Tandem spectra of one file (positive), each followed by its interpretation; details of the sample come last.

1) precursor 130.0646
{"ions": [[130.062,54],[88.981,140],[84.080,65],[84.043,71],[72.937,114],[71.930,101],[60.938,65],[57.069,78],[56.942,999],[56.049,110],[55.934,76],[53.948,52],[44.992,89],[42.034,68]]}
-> Low-mass fragments fit 42.034 C2H4N+. tR 3.3 min.

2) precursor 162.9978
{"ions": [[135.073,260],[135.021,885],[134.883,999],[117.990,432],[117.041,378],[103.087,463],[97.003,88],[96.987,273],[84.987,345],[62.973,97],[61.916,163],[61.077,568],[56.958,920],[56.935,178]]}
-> Unassigned. tR 1.7 min.

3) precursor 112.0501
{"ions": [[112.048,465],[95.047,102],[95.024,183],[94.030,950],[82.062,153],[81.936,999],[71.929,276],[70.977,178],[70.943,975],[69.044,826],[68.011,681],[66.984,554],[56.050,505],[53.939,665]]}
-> The ion is C4H6N3O+. This scan alone may not settle the call. Some main peaks are unassigned, so the spectrum may be mixed. tR 1.3 min.

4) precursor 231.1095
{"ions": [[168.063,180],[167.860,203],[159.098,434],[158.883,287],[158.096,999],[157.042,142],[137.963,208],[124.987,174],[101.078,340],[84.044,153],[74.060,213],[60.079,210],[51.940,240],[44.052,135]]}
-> Low-mass fragments fit 84.044 C4H6NO+, 74.060 C3H8NO+, 60.079 C3H10N+. Often a marker: 84.044 (glutamate or glutamine fragment); isomers are possible. tR 2.2 min.

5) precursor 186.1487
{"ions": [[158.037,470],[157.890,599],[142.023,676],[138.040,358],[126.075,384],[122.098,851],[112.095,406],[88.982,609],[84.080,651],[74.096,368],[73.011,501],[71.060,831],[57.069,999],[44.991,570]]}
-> Likely formula C10H19NO2 ([M+H]+, ion C10H20NO2+). Some main peaks are unassigned, so the spectrum may be mixed. tR 2.5 min.

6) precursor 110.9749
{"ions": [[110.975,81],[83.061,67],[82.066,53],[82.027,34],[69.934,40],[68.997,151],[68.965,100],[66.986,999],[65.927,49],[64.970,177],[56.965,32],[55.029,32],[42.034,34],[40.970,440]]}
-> Reads as inorganic or metal-containing ion. Confidence 0.80. tR 1.2 min.

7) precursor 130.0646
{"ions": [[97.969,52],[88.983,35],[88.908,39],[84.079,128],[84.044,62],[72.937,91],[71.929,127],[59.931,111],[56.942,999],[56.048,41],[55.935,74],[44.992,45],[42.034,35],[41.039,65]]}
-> Low-mass fragments fit 41.039 C3H5+. tR 2.5 min.

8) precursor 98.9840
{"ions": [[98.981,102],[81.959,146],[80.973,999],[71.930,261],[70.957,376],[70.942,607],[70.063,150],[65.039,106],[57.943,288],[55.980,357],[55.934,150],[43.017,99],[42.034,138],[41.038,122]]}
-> Reads as inorganic or metal-containing ion. Confidence 0.80. tR 2.4 min.

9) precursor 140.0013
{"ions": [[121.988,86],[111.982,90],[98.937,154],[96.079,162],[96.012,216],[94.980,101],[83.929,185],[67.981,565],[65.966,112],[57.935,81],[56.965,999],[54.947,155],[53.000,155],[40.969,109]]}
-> Precursor loses CO2 to 96.012, CH3NO to 94.980. tR 1.5 min.

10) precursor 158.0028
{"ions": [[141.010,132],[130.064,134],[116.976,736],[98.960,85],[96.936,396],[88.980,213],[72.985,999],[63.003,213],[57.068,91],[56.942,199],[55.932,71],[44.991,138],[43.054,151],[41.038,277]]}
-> No confident match or formula. tR 3.1 min.

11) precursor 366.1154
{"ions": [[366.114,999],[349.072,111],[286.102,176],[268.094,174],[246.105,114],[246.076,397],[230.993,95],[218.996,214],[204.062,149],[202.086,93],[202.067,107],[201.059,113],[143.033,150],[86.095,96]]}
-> Precursor loses C6H10O5 to 204.062. Low-mass fragments fit 86.095 C5H12N+. Often a marker: 86.095 (leucine or isoleucine immonium); isomers are possible. tR 2.1 min.

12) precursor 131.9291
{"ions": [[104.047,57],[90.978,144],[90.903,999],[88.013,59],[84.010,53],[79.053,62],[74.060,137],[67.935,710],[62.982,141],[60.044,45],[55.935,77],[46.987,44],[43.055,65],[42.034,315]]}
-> Reads as inorganic or metal-containing ion. Confidence 0.80. tR 2.4 min.

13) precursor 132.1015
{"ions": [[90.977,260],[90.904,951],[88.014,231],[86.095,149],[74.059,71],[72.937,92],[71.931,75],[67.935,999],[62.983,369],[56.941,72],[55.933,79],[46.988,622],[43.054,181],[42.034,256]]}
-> Tentative composition C6H14NO2+. This spectrum alone may not be enough to confirm it. Some main peaks are unassigned, so the spectrum may be mixed. tR 3.4 min.

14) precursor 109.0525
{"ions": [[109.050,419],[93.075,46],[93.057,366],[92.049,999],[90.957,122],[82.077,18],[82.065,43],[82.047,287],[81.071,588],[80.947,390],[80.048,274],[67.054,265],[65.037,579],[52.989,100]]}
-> Precursor loses C4H8 to 52.989. Low-mass fragments fit 92.049 C6H6N+, 67.054 C5H7+. tR 3.6 min.

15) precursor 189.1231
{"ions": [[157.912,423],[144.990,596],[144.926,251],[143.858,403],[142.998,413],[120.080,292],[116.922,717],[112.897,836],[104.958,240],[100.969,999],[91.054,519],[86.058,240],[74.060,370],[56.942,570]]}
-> Tentative composition C8H17N2O3+. This scan alone may not settle the call. Some main peaks are unassigned, so the spectrum may be mixed. tR 2.8 min.

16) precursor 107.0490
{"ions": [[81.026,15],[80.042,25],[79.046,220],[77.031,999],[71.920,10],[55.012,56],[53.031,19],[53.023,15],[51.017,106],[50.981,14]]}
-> The ion is C7H7O+. Some main peaks are unassigned, so the spectrum may be mixed. tR 1.7 min.

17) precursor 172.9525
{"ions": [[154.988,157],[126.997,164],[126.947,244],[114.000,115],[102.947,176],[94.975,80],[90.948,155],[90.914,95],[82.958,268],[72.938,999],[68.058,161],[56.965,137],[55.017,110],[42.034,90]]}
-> Precursor loses CH2O2 to 126.947. tR 1.6 min.

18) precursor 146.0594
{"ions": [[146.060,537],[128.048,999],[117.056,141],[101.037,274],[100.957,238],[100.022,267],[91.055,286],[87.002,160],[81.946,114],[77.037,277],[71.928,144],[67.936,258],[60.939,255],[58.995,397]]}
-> Tentative composition C9H8NO+. Some main peaks are unassigned, so the spectrum may be mixed. tR 2.4 min.

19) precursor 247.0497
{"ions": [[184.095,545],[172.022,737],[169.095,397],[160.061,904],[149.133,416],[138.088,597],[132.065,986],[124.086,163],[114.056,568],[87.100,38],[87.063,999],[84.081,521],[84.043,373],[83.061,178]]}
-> Low-mass fragments fit 132.065 C5H10NO3+, 114.056 C5H8NO2+, 84.081 C5H10N+, 83.061 C4H7N2+. Often a marker: 84.081 (lysine or pipecolate immonium); isomers are possible. tR 2.0 min.

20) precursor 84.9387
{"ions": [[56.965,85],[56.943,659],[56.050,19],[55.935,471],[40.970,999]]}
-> Reads as inorganic or metal-containing ion. Confidence 0.80. tR 0.2 min.

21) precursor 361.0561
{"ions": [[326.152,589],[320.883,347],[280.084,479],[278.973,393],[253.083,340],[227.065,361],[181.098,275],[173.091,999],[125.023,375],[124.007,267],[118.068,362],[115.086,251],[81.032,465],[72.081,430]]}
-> Low-mass fragments fit 115.086 C5H11N2O+, 72.081 C4H10N+. tR 2.6 min.

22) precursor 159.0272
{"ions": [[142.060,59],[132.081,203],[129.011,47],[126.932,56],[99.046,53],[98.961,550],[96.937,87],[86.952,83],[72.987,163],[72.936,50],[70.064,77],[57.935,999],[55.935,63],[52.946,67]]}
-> No confident match or formula. tR 2.7 min.

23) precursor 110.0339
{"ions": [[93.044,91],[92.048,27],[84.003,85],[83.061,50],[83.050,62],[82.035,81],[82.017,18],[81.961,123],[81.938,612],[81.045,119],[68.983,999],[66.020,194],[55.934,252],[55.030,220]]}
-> Low-mass fragments fit 55.030 C2H3N2+. tR 3.3 min.

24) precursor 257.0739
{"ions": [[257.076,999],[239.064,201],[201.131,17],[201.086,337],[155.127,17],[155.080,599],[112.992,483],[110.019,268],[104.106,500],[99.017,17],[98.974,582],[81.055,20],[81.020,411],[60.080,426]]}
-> Precursor loses H2O to 239.064. Low-mass fragments fit 60.080 C3H10N+. tR 0.9 min.

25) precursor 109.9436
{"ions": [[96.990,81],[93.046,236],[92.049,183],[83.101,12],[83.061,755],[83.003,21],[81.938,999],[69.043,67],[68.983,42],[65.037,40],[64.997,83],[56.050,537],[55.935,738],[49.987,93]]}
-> Reads as inorganic or metal-containing ion. This scan alone may not settle the call. Confidence 0.78. tR 2.0 min.

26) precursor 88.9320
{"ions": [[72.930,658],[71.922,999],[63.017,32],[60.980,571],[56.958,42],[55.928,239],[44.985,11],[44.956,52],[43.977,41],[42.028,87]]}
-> Reads as inorganic or metal-containing ion. Confidence 0.80. tR 1.8 min.

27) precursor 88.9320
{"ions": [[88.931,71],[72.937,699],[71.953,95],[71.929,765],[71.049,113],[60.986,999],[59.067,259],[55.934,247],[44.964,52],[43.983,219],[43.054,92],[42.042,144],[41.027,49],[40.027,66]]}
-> Reads as inorganic or metal-containing ion. Confidence 0.80. tR 1.9 min.

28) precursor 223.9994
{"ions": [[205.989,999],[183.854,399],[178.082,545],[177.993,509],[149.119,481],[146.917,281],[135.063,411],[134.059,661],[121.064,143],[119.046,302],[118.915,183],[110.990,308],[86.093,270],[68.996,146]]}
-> Likely formula C7H4F3NO2S ([M+H]+, ion C7H5F3NO2S+). Some main peaks are unassigned, so the spectrum may be mixed. tR 3.0 min.

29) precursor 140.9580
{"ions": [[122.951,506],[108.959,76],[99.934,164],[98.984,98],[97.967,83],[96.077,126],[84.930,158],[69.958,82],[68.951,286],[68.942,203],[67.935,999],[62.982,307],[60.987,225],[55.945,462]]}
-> Reads as inorganic or metal-containing ion. Confidence 0.80. tR 2.2 min.

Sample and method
Organism or sample type: Homo sapiens
MS platform: 6545 Q-TOF LC/MS
Study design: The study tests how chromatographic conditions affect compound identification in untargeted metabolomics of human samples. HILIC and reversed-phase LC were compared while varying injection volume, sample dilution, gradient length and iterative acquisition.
Method: reversed-phase LC
Dose: 5 uL injection
Data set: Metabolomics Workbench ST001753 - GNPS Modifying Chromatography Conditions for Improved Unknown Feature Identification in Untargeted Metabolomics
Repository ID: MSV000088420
